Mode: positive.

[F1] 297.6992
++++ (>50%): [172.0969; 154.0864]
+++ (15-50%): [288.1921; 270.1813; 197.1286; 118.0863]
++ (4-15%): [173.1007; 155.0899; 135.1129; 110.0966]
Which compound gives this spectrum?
Formula: undetermined. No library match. Elutes at 57 s.

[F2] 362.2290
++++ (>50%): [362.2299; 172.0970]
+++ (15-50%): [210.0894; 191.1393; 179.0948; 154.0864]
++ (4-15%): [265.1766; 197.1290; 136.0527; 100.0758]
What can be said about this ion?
Best ion formula, uncertain: C16H32N3O6+. Another ion of the same compound would help confirm this. (p = 0.63). Elutes at 54 s.
Peak assignments: 100.0758 = C5H10NO+ | 136.0527 = C8H8O2+• | 154.0864 = C8H12NO2+ | 172.0970 = C8H14NO3+ loss of C8H18N2O3 | 179.0948 = C10H13NO2+• | 191.1393 = C8H19N2O3+ loss of C8H13NO3 | 197.1290 = C10H17N2O2+ loss of C6H15NO4 | 265.1766 = C11H25N2O5+ loss of C5H7NO | 362.2299 = C16H32N3O6+ precursor

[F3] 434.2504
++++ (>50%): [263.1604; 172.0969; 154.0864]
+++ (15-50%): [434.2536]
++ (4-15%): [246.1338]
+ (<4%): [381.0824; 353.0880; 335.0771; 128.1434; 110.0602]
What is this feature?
Small ions: 172.0969 C8H14NO3+, 154.0864 C8H12NO2+. Candidate ion formulas, none certain: C19H36N3O8+, score 0.12. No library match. Elutes at 42 s.

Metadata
Source given for the study: environmental samples
Mass spectrometer: Q Exactive
Study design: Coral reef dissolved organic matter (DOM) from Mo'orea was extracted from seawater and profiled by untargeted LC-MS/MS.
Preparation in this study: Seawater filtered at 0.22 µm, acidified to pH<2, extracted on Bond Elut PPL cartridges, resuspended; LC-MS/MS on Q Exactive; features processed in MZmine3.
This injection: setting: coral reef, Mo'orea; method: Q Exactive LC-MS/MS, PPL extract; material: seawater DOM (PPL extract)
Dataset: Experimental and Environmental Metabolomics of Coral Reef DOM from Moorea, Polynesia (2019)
